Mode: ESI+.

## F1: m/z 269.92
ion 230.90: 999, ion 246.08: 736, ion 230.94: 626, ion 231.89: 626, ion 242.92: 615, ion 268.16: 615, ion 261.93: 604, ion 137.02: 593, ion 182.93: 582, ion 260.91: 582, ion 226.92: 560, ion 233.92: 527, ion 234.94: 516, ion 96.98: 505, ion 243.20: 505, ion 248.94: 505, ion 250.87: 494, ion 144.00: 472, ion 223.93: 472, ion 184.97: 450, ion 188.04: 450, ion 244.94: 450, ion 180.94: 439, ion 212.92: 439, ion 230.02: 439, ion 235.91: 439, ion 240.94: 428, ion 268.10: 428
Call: Likely inorganic or metal-containing ion. Estimated probability 0.65. RT = 76 s

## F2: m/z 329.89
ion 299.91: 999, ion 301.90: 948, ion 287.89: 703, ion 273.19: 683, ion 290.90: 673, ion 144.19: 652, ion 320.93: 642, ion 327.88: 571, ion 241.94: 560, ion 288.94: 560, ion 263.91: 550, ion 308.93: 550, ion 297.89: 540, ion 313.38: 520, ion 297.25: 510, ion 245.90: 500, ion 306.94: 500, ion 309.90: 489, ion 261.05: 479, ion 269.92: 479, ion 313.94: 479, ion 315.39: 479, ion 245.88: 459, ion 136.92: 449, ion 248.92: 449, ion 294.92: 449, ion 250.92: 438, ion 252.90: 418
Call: Likely inorganic or metal-containing ion. Estimated probability 0.65. RT = 79 s

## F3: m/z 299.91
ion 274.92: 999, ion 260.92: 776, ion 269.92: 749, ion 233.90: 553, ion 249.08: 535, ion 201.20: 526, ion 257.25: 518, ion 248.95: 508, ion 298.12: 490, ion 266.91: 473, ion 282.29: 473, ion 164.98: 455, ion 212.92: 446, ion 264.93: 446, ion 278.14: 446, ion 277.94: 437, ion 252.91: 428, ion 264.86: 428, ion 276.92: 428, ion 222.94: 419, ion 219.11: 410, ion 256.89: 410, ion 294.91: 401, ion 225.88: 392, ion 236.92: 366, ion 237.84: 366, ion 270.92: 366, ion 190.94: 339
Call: Likely inorganic or metal-containing ion. Estimated probability 0.65. RT = 79 s

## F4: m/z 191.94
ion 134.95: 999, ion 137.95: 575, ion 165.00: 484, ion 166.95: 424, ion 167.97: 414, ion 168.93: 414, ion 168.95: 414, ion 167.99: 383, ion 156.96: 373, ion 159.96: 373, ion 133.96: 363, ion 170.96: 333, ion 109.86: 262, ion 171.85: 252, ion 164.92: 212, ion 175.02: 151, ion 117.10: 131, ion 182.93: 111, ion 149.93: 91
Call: Likely inorganic or metal-containing ion. Estimated probability 0.65. RT = 79 s

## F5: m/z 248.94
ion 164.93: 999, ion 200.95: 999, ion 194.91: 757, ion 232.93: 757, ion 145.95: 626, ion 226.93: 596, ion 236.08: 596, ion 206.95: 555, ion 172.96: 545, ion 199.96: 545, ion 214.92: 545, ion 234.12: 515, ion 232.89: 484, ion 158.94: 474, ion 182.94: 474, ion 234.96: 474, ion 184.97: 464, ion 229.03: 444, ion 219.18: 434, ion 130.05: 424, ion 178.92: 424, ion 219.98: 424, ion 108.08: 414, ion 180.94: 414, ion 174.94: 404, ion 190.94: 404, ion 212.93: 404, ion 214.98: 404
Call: Likely inorganic or metal-containing ion. Estimated probability 0.65. RT = 80 s

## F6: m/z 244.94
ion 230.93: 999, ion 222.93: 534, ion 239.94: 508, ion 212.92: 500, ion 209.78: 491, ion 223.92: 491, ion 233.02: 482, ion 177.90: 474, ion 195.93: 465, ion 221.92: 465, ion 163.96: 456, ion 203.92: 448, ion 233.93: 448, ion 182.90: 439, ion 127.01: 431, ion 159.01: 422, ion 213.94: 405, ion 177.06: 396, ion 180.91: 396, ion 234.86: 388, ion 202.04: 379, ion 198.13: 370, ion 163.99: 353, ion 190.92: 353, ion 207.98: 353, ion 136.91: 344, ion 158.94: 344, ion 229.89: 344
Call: Likely inorganic or metal-containing ion. Estimated probability 0.65. RT = 81 s

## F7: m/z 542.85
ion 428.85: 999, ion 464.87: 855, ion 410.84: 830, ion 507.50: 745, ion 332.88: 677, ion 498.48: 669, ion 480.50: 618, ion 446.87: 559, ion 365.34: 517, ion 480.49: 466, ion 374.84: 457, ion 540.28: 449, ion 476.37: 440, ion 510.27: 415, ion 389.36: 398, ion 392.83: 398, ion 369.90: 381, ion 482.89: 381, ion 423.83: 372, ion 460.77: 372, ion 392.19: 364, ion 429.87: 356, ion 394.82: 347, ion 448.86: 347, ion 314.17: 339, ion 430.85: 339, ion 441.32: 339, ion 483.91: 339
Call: Likely inorganic or metal-containing ion. Estimated probability 0.65. RT = 81 s

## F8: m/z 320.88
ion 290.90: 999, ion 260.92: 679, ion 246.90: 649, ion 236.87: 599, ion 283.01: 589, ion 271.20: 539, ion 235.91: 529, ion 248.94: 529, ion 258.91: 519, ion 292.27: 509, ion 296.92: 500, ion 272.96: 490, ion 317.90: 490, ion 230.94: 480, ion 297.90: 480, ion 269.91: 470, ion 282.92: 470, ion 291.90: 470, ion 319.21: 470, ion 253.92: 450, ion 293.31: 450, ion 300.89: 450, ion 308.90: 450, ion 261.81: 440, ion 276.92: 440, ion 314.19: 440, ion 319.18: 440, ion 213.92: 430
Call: Likely inorganic or metal-containing ion. Estimated probability 0.65. RT = 84 s

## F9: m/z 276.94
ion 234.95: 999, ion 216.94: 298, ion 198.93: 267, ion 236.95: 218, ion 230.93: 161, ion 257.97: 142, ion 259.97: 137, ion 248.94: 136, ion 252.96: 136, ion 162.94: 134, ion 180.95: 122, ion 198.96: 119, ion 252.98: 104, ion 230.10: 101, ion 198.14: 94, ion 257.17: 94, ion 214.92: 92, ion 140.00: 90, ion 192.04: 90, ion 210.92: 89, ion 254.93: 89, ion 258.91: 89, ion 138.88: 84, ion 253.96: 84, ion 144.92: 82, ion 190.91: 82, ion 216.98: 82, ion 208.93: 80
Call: Likely inorganic or metal-containing ion. Estimated probability 0.65. RT = 85 s

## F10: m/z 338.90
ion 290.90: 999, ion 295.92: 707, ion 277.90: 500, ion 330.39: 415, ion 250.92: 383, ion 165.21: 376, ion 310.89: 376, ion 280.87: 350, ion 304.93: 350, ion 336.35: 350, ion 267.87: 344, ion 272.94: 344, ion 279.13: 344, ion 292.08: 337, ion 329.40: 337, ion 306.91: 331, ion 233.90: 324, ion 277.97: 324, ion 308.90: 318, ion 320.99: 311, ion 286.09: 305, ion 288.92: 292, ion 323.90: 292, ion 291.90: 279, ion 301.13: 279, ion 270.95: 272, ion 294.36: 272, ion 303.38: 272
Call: Likely inorganic or metal-containing ion. Estimated probability 0.65. RT = 88 s

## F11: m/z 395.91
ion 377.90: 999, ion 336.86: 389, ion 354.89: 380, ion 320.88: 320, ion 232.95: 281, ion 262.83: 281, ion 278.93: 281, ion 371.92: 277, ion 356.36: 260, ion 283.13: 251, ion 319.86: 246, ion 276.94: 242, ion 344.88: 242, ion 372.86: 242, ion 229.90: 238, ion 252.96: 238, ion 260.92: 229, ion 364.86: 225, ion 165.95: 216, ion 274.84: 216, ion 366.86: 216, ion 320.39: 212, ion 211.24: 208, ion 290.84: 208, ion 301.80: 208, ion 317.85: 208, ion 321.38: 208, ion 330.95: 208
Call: Likely inorganic or metal-containing ion. Estimated probability 0.65. RT = 90 s

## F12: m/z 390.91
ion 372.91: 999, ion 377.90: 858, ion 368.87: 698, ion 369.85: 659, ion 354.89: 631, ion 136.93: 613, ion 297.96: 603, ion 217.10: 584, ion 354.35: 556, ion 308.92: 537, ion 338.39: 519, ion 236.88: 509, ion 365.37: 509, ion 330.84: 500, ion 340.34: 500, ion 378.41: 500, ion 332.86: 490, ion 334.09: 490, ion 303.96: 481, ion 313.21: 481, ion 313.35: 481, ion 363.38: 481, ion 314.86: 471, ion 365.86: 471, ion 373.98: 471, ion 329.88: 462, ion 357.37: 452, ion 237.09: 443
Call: Likely inorganic or metal-containing ion. Estimated probability 0.65. RT = 92 s

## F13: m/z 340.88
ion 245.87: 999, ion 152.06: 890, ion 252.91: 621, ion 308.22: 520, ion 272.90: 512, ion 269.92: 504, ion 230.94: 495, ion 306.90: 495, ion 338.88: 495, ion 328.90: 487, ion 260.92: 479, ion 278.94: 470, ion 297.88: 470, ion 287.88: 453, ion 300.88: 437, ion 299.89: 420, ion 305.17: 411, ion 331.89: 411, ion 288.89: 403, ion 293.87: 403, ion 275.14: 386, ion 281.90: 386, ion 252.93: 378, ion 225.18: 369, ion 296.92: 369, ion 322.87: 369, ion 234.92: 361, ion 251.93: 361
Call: Likely inorganic or metal-containing ion. Estimated probability 0.65. RT = 94 s

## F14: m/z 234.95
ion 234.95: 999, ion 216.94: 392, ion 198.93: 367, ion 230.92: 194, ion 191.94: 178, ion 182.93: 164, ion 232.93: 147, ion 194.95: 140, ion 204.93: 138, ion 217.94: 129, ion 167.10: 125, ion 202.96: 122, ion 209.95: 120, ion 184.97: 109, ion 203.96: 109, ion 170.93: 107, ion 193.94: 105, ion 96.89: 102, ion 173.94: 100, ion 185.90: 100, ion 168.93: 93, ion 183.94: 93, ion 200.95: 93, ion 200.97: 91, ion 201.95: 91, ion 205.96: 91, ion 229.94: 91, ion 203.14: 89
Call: Likely inorganic or metal-containing ion. Estimated probability 0.65. RT = 94 s

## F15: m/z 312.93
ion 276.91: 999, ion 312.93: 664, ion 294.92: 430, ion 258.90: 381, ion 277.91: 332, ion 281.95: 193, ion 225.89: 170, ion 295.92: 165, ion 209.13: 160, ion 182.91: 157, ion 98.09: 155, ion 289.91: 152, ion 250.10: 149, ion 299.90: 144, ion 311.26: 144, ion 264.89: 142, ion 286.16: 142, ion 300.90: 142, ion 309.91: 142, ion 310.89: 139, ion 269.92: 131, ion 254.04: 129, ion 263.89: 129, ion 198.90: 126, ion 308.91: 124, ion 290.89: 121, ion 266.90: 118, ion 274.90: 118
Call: Likely inorganic or metal-containing ion. Estimated probability 0.65. RT = 95 s

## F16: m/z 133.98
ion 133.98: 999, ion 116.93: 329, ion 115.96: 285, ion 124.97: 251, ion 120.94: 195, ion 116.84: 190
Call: Likely inorganic or metal-containing ion. Estimated probability 0.65. RT = 96 s

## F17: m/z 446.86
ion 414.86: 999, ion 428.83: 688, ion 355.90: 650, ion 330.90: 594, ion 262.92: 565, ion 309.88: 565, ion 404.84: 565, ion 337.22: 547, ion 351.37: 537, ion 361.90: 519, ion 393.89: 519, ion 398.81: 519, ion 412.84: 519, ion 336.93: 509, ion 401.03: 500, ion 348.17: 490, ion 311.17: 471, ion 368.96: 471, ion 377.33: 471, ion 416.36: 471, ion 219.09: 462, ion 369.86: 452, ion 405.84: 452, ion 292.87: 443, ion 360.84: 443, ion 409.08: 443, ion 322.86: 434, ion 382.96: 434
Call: Likely inorganic or metal-containing ion. Estimated probability 0.65. RT = 99 s

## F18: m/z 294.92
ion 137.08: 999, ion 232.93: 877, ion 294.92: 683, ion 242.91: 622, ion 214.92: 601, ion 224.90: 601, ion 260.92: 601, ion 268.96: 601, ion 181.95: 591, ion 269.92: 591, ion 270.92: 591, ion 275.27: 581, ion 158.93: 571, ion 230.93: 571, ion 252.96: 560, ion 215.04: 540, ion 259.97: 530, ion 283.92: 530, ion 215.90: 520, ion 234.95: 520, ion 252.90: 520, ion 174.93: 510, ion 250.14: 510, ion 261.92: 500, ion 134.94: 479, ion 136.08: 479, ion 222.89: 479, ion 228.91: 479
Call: Likely inorganic or metal-containing ion. Estimated probability 0.65. RT = 100 s

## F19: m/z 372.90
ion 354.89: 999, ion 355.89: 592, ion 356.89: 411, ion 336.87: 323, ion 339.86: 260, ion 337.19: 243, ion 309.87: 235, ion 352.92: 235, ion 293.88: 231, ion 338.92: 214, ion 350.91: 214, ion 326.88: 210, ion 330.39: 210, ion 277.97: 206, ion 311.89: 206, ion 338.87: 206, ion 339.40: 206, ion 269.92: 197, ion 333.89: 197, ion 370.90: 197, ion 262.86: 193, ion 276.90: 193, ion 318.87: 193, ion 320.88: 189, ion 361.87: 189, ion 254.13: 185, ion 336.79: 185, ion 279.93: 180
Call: Likely inorganic or metal-containing ion. Estimated probability 0.65. RT = 101 s

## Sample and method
Species named by the depositors: Montastraea annularis
Mass spectrometer: maXis
Method: maXis
Title: M annularis microbial community isolates
